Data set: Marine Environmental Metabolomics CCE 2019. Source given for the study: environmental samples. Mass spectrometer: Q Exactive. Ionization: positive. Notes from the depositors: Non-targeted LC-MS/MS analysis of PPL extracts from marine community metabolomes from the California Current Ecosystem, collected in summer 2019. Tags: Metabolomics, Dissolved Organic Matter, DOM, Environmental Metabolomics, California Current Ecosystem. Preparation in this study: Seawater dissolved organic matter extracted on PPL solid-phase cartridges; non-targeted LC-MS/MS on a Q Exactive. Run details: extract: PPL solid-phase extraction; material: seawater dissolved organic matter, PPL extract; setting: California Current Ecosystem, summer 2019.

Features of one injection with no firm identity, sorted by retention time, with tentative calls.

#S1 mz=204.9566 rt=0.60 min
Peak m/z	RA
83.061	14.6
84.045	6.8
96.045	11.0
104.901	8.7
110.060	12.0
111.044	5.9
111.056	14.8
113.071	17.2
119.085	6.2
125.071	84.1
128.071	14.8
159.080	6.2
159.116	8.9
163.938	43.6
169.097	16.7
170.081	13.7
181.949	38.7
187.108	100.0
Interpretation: Unknown.

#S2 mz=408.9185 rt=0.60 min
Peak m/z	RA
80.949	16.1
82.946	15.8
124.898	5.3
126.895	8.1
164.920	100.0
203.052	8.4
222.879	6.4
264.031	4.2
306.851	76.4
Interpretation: Likely inorganic or metal-containing ion.

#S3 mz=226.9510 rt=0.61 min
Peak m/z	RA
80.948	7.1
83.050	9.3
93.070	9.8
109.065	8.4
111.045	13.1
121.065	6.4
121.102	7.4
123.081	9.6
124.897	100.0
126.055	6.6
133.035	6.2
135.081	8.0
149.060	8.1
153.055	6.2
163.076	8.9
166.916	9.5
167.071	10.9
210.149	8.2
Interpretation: Likely inorganic or metal-containing ion. A better scan would help confirm this.

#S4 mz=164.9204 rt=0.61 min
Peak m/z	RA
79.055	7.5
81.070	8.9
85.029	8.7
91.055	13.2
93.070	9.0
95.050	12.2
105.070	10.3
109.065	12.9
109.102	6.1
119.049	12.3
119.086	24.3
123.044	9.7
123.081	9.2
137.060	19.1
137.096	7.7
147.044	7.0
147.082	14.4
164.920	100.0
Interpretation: Unknown.

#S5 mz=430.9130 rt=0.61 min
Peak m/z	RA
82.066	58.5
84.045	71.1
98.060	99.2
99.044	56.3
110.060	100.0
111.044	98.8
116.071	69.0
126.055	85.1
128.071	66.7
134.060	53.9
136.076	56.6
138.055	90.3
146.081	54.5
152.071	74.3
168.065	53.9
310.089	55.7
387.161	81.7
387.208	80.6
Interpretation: Likely inorganic or metal-containing ion. A better scan would help confirm this.

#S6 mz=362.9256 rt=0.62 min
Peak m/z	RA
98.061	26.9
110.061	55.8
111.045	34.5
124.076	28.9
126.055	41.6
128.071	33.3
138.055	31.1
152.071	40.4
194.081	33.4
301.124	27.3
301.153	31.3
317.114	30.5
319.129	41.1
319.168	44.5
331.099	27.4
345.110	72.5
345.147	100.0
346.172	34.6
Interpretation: Likely inorganic or metal-containing ion. A better scan would help confirm this.

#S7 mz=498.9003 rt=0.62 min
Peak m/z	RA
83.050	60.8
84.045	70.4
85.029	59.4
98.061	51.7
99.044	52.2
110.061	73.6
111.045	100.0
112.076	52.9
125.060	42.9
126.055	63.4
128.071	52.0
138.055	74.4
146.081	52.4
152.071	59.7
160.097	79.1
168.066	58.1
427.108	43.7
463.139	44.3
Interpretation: Likely inorganic or metal-containing ion. A better scan would help confirm this.

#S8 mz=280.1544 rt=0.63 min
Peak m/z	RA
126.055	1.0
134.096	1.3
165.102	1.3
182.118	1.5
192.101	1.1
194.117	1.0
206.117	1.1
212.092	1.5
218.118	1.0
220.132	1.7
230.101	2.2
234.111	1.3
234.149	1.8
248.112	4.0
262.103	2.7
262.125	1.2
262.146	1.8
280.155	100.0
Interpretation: Best ion formula, uncertain: C15H22NO4+. A better scan would help confirm this.

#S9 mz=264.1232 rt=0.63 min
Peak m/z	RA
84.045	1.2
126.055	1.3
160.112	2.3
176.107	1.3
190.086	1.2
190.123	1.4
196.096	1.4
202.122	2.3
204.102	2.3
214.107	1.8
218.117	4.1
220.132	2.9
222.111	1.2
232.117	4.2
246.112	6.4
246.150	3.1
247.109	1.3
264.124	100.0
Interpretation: Ion formula C14H18NO4+; adduct and structure open. A better scan would help confirm this.

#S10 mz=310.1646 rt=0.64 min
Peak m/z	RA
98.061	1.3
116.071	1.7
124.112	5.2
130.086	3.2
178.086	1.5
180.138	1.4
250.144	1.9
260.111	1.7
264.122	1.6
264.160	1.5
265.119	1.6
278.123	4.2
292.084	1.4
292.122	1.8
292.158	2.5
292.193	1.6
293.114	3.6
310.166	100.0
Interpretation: Best ion formula, uncertain: C16H24NO5+.
Peak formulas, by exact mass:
- 310.166 precursor
- 264.160 C15H22NO3+ (loss of CH2O2)
- 250.144 C14H20NO3+ (loss of C2H4O2)
- 180.138 C11H18NO+
- 178.086 C10H12NO2+
- 130.086 C6H12NO2+
- 124.112 C8H14N+
- 116.071 C5H10NO2+
- 98.061 C5H8NO+

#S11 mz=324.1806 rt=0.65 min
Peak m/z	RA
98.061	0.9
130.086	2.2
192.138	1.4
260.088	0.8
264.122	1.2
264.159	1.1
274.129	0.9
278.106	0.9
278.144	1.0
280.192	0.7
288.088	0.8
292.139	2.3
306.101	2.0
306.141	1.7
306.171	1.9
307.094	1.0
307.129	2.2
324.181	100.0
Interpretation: Ion formula C17H26NO5+; adduct and structure open. Another ion of the same compound would help confirm this.

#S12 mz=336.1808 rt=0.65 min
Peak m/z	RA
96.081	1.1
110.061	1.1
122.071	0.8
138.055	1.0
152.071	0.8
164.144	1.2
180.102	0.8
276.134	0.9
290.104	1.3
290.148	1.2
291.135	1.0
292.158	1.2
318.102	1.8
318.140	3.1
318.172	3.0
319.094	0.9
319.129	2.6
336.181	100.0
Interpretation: Best ion formula, uncertain: C18H26NO5+. A better scan would help confirm this.

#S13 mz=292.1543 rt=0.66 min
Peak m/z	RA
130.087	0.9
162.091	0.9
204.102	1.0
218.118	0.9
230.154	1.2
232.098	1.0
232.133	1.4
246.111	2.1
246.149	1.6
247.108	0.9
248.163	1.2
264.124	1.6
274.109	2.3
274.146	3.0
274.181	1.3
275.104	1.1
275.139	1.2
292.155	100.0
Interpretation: Ion formula C16H22NO4+; adduct and structure open.
Peak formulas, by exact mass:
- 292.155 precursor
- 264.124 C14H18NO4+ (loss of C2H4)
- 246.149 C15H20NO2+ (loss of CH2O2)
- 232.133 C14H18NO2+ (loss of C2H4O2)
- 232.098 C13H14NO3+ (loss of C3H8O)
- 230.154 C15H20NO+ (loss of CH2O3)
- 218.118 C13H16NO2+ (loss of C3H6O2)
- 204.102 C12H14NO2+ (loss of C4H8O2)
- 162.091 C10H12NO+
- 130.087 C6H12NO2+

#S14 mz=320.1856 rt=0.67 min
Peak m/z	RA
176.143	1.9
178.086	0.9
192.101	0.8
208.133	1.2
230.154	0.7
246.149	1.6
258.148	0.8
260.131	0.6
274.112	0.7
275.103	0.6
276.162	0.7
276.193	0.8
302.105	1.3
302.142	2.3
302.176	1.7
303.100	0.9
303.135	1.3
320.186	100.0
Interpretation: Ion C18H26NO4+, likely [M+H]+ of C18H25NO4; structure open.
Peak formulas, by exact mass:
- 320.186 precursor
- 302.176 C18H24NO3+ (loss of H2O)
- 246.149 C15H20NO2+ (loss of C3H6O2)
- 230.154 C15H20NO+ (loss of C3H6O3)
- 208.133 C12H18NO2+
- 178.086 C10H12NO2+
- 176.143 C12H18N+
Structure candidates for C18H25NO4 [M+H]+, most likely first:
- CC1=CC2(CCCCN3C(C4CC(C)C(=O)O4)CCC32)OC1=O (21%)
- other (79%)

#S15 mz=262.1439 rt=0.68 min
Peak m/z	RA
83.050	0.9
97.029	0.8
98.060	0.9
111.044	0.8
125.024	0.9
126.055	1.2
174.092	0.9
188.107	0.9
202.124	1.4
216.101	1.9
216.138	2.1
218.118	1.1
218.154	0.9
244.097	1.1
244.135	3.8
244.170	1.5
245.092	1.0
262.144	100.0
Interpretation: Ion formula C15H20NO3+; adduct and structure open.
Peak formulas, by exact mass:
- 262.144 precursor
- 218.154 C14H20NO+ (loss of CO2)
- 218.118 C13H16NO2+ (loss of C2H4O)
- 216.138 C14H18NO+ (loss of CH2O2)
- 202.124 C13H16NO+ (loss of C2H4O2)
- 188.107 C12H14NO+ (loss of C3H6O2)
- 174.092 C11H12NO+ (loss of C4H8O2)
- 126.055 C6H8NO2+
- 125.024 C6H5O3+
- 111.044 C6H7O2+
- 98.060 C5H8NO+
- 97.029 C5H5O2+
- 83.050 C5H7O+
Structure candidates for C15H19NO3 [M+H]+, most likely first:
- O=C1C=C2C(CCN3C(=O)CC4CCCCC243)CO1 (18%)
- CC1=C2C3OC(=O)C(C)C3CCC2(C)C=CC1=NO (12%)
- CC1=C2CC34OC3(C)CC3NC34C(C)CC2OC1=O (8%)
- other (62%)

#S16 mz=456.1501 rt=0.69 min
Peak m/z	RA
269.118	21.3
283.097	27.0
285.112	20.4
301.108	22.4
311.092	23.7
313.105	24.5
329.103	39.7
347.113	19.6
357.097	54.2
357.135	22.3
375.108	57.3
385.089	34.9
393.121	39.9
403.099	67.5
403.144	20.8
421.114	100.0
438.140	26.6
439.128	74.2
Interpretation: Best ion formula, uncertain: C20H26NO11+.
Peak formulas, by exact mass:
- 438.140 C20H24NO10+ (loss of H2O)
- 421.114 C20H21O10+ (loss of H2O + NH3)
- 375.108 C19H19O8+ (loss of CH7NO3)
- 357.097 C19H17O7+ (loss of CH9NO4)
- 347.113 C18H19O7+
- 329.103 C18H17O6+
- 311.092 C18H15O5+
- 301.108 C17H17O5+
- 285.112 C17H17O4+
- 283.097 C17H15O4+
- 269.118 C17H17O3+

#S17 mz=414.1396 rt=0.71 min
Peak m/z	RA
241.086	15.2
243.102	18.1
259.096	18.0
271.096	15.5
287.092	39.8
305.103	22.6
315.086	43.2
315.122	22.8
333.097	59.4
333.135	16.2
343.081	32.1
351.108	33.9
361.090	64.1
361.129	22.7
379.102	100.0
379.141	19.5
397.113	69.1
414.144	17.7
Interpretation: Ion C18H24NO10+, likely [M+NH4]+ of C18H20O10; structure open.
Peak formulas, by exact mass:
- 414.144 precursor
- 397.113 C18H21O10+ (loss of NH3)
- 351.108 C17H19O8+ (loss of CH5NO2)
- 343.081 C18H15O7+ (loss of H9NO3)
- 333.097 C17H17O7+ (loss of CH7NO3)
- 315.086 C17H15O6+ (loss of CH9NO4)
- 305.103 C16H17O6+
- 287.092 C16H15O5+
- 259.096 C15H15O4+
- 243.102 C15H15O3+
- 241.086 C15H13O3+

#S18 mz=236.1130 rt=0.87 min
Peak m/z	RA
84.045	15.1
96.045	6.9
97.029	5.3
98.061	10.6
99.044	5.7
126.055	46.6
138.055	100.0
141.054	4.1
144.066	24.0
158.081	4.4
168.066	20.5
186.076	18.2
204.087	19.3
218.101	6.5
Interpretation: [M+H]+ of C9H17NO6; probably Methyl 2-acetamido-2-deoxy-glucopyranoside, COC1OC(CO)C(O)C(O)C1NC(C)=O or a near isomer. Class: Organooxygen compounds.
Peak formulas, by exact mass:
- 204.087 C8H14NO5+ (loss of CH4O)
- 186.076 C8H12NO4+ (loss of CH6O2)
- 168.066 C8H10NO3+ (loss of CH8O3)
- 158.081 C7H12NO3+ (loss of C2H6O3)
- 144.066 C6H10NO3+ (loss of C3H8O3)
- 141.054 C7H9O3+ (loss of C2H9NO3)
- 138.055 C7H8NO2+ (loss of C2H10O4)
- 126.055 C6H8NO2+
- 99.044 C5H7O2+
- 98.061 C5H8NO+
- 97.029 C5H5O2+
- 96.045 C5H6NO+
- 84.045 C4H6NO+

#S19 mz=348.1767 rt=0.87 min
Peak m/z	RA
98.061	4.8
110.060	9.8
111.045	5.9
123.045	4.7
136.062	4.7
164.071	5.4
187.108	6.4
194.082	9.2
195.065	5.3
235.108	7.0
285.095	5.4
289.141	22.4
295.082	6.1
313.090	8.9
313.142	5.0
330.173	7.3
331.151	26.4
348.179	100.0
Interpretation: Best ion formula, uncertain: C14H26N3O7+. A better scan would help confirm this.
Peak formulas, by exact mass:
- 348.179 precursor
- 331.151 C14H23N2O7+ (loss of NH3)
- 289.141 C12H21N2O6+ (loss of C2H5NO)
- 235.108 C12H15N2O3+
- 187.108 C8H15N2O3+
- 164.071 C9H10NO2+
- 123.045 C7H7O2+
- 111.045 C6H7O2+
- 110.060 C6H8NO+
- 98.061 C5H8NO+

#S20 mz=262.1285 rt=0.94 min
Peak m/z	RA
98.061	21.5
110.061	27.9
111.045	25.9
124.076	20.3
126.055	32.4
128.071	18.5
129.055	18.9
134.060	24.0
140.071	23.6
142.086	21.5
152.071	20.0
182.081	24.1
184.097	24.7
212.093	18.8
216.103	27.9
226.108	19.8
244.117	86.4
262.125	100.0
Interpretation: Ion C11H20NO6+, likely [M+H]+ of C11H19NO6; structure open.
Peak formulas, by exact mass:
- 226.108 C11H16NO4+ (loss of 2 H2O)
- 212.093 C10H14NO4+ (loss of CH6O2)
- 184.097 C9H14NO3+ (loss of C2H6O3)
- 182.081 C9H12NO3+ (loss of C2H8O3)
- 152.071 C8H10NO2+
- 142.086 C7H12NO2+
- 140.071 C7H10NO2+
- 134.060 C8H8NO+
- 129.055 C6H9O3+
- 128.071 C6H10NO2+
- 126.055 C6H8NO2+
- 124.076 C7H10NO+
- 111.045 C6H7O2+
- 110.061 C6H8NO+
- 98.061 C5H8NO+
Structure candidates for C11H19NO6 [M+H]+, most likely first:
- Mycosporine serinol, COC1=C(NC(CO)CO)CC(O)(CO)CC1=O (6%)
- C=CCCC(=O)NC(C=O)C(O)C(O)C(O)CO (5%)
- other (89%)

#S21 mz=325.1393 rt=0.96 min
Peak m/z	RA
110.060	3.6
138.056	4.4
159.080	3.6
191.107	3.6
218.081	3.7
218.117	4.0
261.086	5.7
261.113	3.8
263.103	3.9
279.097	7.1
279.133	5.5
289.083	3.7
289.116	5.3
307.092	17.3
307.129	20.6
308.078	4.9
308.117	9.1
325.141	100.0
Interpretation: Ion C15H21N2O6+, likely [M+H]+ of C15H20N2O6; structure open.
Peak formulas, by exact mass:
- 325.141 precursor
- 307.129 C15H19N2O5+ (loss of H2O)
- 263.103 C13H15N2O4+ (loss of C2H6O2)
- 218.117 C13H16NO2+
- 218.081 C12H12NO3+
- 191.107 C12H15O2+
- 159.080 C11H11O+
- 138.056 C7H8NO2+
- 110.060 C6H8NO+

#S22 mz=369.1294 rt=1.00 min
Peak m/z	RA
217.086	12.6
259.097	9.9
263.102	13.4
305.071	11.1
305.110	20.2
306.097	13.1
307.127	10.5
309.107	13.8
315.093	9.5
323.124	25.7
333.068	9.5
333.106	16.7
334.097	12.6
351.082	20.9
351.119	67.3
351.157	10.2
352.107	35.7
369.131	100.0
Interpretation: Ion formula C16H21N2O8+; adduct and structure open. A better scan would help confirm this.
Peak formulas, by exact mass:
- 369.131 precursor
- 351.119 C16H19N2O7+ (loss of H2O)
- 323.124 C15H19N2O6+ (loss of CH2O2)
- 306.097 C15H16NO6+ (loss of CH5NO2)
- 259.097 C15H15O4+
- 217.086 C13H13O3+

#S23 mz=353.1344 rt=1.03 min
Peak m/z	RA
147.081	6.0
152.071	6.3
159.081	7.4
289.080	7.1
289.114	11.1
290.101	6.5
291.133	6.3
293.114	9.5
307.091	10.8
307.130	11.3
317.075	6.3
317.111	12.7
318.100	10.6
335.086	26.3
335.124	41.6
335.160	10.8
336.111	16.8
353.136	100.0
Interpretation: Best ion formula, uncertain: C16H21N2O7+.
Peak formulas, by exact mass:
- 353.136 precursor
- 335.124 C16H19N2O6+ (loss of H2O)
- 307.130 C15H19N2O5+ (loss of CH2O2)
- 293.114 C14H17N2O5+ (loss of C2H4O2)
- 159.081 C11H11O+
- 152.071 C8H10NO2+
- 147.081 C10H11O+

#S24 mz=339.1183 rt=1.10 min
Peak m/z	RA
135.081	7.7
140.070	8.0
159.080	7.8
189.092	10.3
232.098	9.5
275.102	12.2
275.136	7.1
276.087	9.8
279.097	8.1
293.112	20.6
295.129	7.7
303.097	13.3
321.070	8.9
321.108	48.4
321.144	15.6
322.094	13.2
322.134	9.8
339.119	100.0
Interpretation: Best ion formula, uncertain: C15H19N2O7+.
Peak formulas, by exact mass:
- 339.119 precursor
- 322.094 C15H16NO7+ (loss of NH3)
- 321.108 C15H17N2O6+ (loss of H2O)
- 295.129 C14H19N2O5+ (loss of CO2)
- 276.087 C14H14NO5+ (loss of CH5NO2)
- 232.098 C13H14NO3+
- 189.092 C12H13O2+
- 159.080 C11H11O+
- 140.070 C7H10NO2+
- 135.081 C9H11O+

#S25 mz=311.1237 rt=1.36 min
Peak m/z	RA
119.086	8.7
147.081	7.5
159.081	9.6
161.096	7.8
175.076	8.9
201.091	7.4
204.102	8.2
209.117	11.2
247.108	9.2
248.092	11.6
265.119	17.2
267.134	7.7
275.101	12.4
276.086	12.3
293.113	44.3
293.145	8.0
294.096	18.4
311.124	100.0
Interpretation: Ion C14H19N2O6+, likely [M+H]+ of C14H18N2O6; structure open.
Peak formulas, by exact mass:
- 311.124 precursor
- 293.113 C14H17N2O5+ (loss of H2O)
- 276.086 C14H14NO5+ (loss of H2O + NH3)
- 267.134 C13H19N2O4+ (loss of CO2)
- 265.119 C13H17N2O4+ (loss of CH2O2)
- 248.092 C13H14NO4+ (loss of CH5NO2)
- 247.108 C13H15N2O3+ (loss of CH2O2 + H2O)
- 204.102 C12H14NO2+
- 201.091 C13H13O2+
- 175.076 C11H11O2+
- 161.096 C11H13O+
- 159.081 C11H11O+
- 147.081 C10H11O+
- 119.086 C9H11+
Structure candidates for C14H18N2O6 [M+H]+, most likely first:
- O=C(O)CCCCN=CC=C1C=C(C(=O)O)NC(C(=O)O)C1 (11%)
- Valine-betaxanthin, CC(C)C(N=CC=C1C=C(C(=O)O)NC(C(=O)O)C1)C(=O)O (7%)
- other (82%)
